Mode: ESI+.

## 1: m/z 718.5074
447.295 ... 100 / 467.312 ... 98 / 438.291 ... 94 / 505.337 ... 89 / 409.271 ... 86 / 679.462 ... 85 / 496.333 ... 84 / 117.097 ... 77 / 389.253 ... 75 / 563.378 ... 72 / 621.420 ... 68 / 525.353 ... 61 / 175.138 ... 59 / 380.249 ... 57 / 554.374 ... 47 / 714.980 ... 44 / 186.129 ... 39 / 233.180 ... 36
Tentative formulas, best first: C38H73NO9P+ 0.10. tR 11.7 min.

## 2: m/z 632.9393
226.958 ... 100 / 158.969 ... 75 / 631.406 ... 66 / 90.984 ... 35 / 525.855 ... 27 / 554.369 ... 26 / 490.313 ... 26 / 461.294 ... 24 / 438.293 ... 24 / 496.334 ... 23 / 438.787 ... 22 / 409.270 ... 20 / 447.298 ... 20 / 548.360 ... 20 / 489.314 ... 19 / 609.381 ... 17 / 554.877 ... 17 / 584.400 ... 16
Reads as inorganic or metal-containing ion. This scan alone may not settle the call. Confidence 0.76. tR 11.9 min.

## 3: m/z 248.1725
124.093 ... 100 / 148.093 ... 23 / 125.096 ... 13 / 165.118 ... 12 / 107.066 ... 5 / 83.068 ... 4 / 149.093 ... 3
Tentative composition C12H19N6+. What was isolated is the M+1 isotope of that ion. tR 12.3 min.

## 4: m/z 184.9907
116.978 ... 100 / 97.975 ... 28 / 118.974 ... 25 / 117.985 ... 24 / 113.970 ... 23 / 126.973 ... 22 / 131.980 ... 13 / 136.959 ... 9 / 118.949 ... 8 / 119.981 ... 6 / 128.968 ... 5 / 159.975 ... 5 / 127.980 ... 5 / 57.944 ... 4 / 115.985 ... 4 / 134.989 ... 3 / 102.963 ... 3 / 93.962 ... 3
Reads as inorganic or metal-containing ion. Confidence 0.80. tR 12.4 min.

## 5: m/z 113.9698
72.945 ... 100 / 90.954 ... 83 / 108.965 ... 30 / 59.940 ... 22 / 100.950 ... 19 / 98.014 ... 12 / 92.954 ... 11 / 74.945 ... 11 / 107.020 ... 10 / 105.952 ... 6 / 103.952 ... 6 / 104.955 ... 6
Reads as inorganic or metal-containing ion. Confidence 0.80. tR 12.4 min.

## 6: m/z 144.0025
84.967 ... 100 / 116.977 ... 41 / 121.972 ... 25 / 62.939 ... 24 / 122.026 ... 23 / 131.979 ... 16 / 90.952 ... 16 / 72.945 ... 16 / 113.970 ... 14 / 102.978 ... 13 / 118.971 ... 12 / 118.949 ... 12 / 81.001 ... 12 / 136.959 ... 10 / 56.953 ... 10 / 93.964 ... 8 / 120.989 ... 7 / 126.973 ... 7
Reads as inorganic or metal-containing ion. Confidence 0.80. tR 12.4 min.

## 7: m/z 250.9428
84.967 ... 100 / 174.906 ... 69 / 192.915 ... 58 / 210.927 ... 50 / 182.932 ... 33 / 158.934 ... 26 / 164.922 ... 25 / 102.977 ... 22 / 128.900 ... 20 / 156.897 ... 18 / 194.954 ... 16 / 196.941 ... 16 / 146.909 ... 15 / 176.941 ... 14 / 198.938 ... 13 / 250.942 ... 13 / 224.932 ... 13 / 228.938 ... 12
Reads as inorganic or metal-containing ion. Confidence 0.80. tR 12.4 min.

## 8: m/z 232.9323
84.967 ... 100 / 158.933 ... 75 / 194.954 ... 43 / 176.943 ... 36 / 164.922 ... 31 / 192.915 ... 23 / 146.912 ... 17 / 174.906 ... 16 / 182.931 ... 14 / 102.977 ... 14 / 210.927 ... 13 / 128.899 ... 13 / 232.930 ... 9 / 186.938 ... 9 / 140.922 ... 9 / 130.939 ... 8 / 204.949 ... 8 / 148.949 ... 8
Reads as inorganic or metal-containing ion. Confidence 0.80. tR 12.5 min.

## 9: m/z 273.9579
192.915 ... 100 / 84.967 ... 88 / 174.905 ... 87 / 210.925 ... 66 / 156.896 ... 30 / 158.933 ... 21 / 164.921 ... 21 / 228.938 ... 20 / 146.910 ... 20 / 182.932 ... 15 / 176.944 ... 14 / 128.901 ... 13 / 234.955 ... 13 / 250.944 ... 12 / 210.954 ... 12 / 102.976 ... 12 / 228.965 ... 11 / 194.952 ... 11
Reads as inorganic or metal-containing ion. Confidence 0.80. tR 12.5 min.

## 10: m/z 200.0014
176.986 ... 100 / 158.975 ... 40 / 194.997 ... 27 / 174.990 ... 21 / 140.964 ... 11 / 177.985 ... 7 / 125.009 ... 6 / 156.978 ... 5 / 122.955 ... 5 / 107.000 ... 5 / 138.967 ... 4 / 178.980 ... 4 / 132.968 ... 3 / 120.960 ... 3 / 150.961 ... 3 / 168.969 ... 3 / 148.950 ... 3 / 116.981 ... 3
Reads as inorganic or metal-containing ion. Confidence 0.80. tR 12.5 min.

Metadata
Sample origin: Mus musculus
MS platform: impact
Study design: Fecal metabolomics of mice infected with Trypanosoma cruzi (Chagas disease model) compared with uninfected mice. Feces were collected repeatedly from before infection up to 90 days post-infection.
Sample metadata: extract: 50% methanol; health: Chagas disease (infected); time: day 64 post-infection; method: LC-MS C18 positive ESI, maXis Impact; latitude and longitude as deposited: 32.84 N, 117.26 W; material: feces; treatment: Trypanosoma cruzi infection (CL+Luc); infection phase: post
Tags: Chagas, fecal, Trypanosoma cruzi
